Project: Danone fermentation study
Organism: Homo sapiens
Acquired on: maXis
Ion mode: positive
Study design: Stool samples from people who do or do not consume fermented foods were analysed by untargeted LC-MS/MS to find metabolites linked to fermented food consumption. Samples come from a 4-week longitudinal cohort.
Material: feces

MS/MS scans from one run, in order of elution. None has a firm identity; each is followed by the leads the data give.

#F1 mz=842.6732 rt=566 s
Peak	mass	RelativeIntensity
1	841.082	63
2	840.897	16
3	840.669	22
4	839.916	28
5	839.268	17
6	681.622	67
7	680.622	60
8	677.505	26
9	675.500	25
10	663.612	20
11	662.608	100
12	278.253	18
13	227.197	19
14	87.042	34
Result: Composition C48H92NO10+; not identified further. This scan alone may not settle the call.

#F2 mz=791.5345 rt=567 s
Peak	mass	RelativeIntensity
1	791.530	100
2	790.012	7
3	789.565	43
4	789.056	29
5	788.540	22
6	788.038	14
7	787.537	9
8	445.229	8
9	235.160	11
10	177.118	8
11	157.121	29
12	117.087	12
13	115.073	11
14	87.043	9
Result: Fragments with one fitting formula: 157.121 C9H17O2+, 87.043 C4H7O2+. Formula: undetermined. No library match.

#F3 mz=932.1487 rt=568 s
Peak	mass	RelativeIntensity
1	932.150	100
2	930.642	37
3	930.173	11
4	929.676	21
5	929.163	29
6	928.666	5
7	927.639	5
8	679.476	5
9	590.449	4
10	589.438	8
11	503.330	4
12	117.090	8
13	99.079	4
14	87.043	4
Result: Fragments with one fitting formula: 117.090 C6H13O2+, 87.043 C4H7O2+. Formula: undetermined. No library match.

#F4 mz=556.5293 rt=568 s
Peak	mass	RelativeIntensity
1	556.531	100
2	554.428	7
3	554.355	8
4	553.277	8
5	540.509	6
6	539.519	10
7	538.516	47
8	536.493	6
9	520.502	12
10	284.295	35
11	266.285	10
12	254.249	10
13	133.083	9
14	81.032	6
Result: Losses from the precursor: H2O to 538.516. Formula: undetermined. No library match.

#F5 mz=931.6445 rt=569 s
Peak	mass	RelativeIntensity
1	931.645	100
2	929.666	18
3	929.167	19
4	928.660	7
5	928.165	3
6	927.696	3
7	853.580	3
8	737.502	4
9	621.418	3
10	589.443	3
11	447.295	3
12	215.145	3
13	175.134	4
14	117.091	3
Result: Fragments with one fitting formula: 117.091 C6H13O2+. Formula: undetermined. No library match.

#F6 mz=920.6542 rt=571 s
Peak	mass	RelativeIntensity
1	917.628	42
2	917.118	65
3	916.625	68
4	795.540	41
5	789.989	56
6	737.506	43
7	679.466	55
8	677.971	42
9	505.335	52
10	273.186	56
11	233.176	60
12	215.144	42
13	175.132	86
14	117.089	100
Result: Formula: undetermined. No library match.

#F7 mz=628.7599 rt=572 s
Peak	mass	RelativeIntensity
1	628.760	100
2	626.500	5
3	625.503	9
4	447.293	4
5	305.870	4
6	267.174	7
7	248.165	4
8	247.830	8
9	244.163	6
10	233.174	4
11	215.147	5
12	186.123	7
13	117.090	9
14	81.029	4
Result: Likely inorganic or metal-containing ion. This scan alone may not settle the call. Estimated probability 0.74.

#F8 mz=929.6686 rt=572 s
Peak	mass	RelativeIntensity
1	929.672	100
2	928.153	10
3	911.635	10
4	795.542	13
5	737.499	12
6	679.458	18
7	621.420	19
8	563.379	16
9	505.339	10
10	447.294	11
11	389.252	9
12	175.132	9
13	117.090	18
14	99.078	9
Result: Fragments with one fitting formula: 117.090 C6H13O2+. Formula: undetermined. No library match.
